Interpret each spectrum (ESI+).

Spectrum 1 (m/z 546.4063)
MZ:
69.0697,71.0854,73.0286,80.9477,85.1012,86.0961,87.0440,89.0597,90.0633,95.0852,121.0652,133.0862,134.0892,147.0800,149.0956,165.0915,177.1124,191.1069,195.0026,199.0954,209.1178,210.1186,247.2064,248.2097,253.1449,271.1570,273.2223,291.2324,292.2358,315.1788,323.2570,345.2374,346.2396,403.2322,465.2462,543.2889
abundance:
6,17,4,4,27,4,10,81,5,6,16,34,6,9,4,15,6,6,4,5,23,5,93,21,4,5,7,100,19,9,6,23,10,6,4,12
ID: Main product ions: 291.2324 C19H31O2+, 247.2064 C17H27O+, 85.1012 C6H13+. Tentatively CCCCCCCCCc1ccc(OCCOCCOCCOCCOCCOCCOCCO)cc1 or a related isomer (C29H52O8, [M+NH4]+). Likely class: Benzene and substituted derivatives. RT = 2540 s.
Structure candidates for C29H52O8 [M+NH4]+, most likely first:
CCCCCCCCCc1ccc(OCCOCCOCCOCCOCCOCCOCCO)cc1 21%
CCCCCCC(C)(C)c1ccc(OCCOCCOCCOCCOCCOCCOCCO)cc1 18%
none of these 61%

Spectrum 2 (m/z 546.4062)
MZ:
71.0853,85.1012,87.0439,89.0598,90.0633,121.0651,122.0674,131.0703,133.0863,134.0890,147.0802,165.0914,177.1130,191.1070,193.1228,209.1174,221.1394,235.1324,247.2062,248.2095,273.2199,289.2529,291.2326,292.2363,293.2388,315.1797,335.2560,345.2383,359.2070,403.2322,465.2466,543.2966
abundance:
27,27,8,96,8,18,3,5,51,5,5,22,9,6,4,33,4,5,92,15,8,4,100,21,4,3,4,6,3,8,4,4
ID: Peaks explained: 291.2326 C19H31O2+, 247.2062 C17H27O+, 209.1174 C12H17O3+. Tentatively CCCCCCCCCc1ccc(OCCOCCOCCOCCOCCOCCOCCO)cc1 or a related isomer (C29H52O8, [M+NH4]+). Likely class: Benzene and substituted derivatives. RT = 2543 s.
Structure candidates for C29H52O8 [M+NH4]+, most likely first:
CCCCCCCCCc1ccc(OCCOCCOCCOCCOCCOCCOCCO)cc1 22%
CCCCCCC(C)(C)c1ccc(OCCOCCOCCOCCOCCOCCOCCO)cc1 18%
none of these 60%

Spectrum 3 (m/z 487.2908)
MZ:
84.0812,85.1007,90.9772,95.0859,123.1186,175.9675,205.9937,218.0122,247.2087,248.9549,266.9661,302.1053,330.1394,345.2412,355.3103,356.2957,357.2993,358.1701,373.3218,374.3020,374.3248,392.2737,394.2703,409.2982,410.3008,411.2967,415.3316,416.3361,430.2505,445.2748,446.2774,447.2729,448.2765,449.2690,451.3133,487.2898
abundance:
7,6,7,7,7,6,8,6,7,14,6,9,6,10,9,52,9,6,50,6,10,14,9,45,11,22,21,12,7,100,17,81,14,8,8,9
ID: Precursor loses C2H2O to 445.2748. By mass alone: 95.0859 C7H11+, 85.1007 C6H13+, 84.0812 C5H10N+. RT = 2543 s

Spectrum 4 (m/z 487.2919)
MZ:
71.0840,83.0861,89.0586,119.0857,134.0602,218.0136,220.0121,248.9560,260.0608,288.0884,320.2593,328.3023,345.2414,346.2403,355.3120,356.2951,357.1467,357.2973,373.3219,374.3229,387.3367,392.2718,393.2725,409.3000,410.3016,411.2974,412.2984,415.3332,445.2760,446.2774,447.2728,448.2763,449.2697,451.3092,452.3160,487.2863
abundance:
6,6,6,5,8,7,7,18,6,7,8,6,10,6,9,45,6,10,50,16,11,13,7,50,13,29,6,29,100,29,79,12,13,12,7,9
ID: Precursor loses C2H2O to 445.2760. By mass alone: 119.0857 C9H11+, 83.0861 C6H11+. RT = 2545 s

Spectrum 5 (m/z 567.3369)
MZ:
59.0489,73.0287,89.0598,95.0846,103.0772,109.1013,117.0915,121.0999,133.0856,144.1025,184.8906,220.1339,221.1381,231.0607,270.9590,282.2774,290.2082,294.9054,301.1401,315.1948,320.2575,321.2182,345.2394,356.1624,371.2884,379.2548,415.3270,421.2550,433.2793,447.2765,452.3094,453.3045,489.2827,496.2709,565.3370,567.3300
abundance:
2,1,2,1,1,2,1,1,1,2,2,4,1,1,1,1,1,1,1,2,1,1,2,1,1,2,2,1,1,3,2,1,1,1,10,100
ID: Ion formula probably C29H52KO8+. This ion alone may not settle the call. RT = 2545 s

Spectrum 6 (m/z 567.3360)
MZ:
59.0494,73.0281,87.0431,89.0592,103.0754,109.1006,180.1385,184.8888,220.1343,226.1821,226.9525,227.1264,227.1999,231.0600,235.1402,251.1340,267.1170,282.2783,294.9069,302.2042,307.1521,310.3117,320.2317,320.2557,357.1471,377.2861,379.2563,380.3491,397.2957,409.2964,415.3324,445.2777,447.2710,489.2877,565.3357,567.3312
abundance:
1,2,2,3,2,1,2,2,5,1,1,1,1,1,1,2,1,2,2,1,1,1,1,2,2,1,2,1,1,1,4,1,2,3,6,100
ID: Ion formula probably C29H52KO8+. This ion alone may not settle the call. RT = 2546 s

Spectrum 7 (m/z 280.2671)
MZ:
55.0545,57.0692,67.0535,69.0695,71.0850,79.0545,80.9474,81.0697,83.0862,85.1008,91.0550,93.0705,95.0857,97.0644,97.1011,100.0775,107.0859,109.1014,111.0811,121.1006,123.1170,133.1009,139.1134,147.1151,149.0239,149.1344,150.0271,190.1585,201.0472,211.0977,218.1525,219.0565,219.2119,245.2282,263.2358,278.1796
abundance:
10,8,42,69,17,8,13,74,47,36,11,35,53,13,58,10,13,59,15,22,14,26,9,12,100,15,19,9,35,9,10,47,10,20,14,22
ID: Ion formula C18H34NO+; adduct and structure open. RT = 2548 s

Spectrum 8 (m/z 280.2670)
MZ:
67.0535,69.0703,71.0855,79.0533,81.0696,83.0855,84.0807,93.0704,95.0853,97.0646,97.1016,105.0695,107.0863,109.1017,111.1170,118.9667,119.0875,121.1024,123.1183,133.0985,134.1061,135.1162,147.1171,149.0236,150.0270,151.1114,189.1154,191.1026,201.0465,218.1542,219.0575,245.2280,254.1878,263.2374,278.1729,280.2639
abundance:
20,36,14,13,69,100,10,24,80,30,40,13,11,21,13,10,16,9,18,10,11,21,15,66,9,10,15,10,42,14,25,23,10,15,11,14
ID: Ion formula C18H34NO+; adduct and structure open. A better scan would help confirm this. RT = 2549 s

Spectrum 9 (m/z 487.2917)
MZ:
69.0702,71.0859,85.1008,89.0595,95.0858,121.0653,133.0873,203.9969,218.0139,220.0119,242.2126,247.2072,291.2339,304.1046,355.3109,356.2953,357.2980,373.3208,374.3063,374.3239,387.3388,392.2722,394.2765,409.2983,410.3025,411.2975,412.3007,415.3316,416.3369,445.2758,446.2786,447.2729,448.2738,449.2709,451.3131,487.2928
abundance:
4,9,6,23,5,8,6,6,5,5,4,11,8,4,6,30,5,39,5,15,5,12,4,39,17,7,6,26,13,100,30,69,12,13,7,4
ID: Precursor loses C2H2O to 445.2758. By mass alone: 121.0653 C8H9O+, 89.0595 C4H9O2+, 85.1008 C6H13+, 71.0859 C5H11+. RT = 2557 s

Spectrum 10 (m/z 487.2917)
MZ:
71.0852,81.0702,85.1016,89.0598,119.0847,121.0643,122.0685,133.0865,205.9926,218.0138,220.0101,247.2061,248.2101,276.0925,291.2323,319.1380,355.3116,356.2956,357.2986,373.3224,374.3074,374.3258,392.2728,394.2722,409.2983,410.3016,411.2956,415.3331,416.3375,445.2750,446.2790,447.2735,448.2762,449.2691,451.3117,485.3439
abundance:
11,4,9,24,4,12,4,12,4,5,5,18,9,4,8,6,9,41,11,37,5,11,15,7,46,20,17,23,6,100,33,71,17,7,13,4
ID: Precursor loses HCl to 451.3117. By mass alone: 133.0865 C6H13O3+, 89.0598 C4H9O2+, 85.1016 C6H13+, 71.0852 C5H11+. RT = 2559 s

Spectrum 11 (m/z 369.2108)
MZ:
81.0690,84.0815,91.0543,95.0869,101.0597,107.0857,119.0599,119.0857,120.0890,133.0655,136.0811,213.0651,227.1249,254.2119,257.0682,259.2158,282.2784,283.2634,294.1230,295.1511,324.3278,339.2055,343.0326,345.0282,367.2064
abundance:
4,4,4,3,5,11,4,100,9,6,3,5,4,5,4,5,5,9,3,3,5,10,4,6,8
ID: Fragment formulas: 133.0655 C9H9O+, 119.0857 C9H11+, 107.0857 C8H11+, 101.0597 C5H9O2+. Ion formula probably C23H29O4+. RT = 2560 s

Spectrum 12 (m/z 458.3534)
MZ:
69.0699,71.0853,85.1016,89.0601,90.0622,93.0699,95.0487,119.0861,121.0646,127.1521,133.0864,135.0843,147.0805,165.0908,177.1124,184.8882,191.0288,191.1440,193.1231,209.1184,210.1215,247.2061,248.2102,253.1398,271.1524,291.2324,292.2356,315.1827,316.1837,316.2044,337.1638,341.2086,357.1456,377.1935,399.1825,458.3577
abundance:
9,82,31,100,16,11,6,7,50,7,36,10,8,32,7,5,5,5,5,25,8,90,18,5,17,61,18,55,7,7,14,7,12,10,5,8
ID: Tentatively CCCCCCCCCc1ccc(OCCOCCOCCOCCOCCO)cc1 or a related isomer (C25H44O6, [M+NH4]+). RT = 2563 s.
Structure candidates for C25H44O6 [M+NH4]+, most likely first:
CCCCCCCCCc1ccc(OCCOCCOCCOCCOCCO)cc1 17%
CCCCCCC(C)(C)c1ccc(OCCOCCOCCOCCOCCO)cc1 13%
none of these 70%

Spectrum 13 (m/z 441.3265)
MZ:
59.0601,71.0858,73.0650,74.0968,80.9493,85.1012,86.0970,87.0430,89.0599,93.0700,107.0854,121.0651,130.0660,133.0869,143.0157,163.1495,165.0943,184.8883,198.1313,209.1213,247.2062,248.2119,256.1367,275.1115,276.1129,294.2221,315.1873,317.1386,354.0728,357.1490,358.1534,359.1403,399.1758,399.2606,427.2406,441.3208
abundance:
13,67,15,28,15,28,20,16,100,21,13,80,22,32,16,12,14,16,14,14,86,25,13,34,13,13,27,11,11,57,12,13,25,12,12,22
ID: By mass alone: 121.0651 C8H9O+, 89.0599 C4H9O2+, 85.1012 C6H13+, 74.0968 C4H12N+, 71.0858 C5H11+. RT = 2563 s

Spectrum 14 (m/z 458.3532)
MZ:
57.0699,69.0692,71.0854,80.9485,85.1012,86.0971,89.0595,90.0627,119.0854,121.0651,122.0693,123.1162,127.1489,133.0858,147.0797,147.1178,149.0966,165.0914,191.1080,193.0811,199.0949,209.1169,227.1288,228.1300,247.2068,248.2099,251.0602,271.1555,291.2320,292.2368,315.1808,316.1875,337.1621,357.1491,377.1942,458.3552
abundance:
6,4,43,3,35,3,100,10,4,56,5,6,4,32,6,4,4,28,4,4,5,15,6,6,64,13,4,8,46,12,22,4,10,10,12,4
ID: Fragments: 247.2068 C17H27O+, 121.0651 C8H9O+, 85.1012 C6H13+, 71.0854 C5H11+. Tentatively CCCCCCCCCc1ccc(OCCOCCOCCOCCOCCO)cc1 or a related isomer (C25H44O6, [M+NH4]+). RT = 2564 s.
Structure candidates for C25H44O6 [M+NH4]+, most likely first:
CCCCCCCCCc1ccc(OCCOCCOCCOCCOCCO)cc1 17%
CCCCCCC(C)(C)c1ccc(OCCOCCOCCOCCOCCO)cc1 13%
none of these 70%

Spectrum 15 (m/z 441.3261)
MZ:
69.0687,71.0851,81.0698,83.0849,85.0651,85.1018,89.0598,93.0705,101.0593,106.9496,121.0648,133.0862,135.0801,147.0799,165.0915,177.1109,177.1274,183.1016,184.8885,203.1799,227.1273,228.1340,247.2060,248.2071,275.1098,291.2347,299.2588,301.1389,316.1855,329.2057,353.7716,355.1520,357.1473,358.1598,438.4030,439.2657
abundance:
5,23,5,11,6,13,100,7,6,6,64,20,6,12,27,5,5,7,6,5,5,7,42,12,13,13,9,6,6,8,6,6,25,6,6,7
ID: Main product ions: 247.2060 C17H27O+, 165.0915 C10H13O2+, 147.0799 C10H11O+, 121.0648 C8H9O+, 85.1018 C6H13+, 71.0851 C5H11+. Tentatively CCCCCCCCCc1ccc(OCCOCCOCCOCCOCCO)cc1 or a related isomer (C25H44O6, [M+H]+). RT = 2566 s.
Structure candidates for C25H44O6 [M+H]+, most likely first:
CCCCCCCCCc1ccc(OCCOCCOCCOCCOCCO)cc1 27%
CCCCCCC(C)(C)c1ccc(OCCOCCOCCOCCOCCO)cc1 14%
none of these 59%

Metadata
MS platform: maXis
Preparation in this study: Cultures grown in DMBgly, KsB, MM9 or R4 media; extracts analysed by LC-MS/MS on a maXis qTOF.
Medium: MM9
Run type: medium control
Project: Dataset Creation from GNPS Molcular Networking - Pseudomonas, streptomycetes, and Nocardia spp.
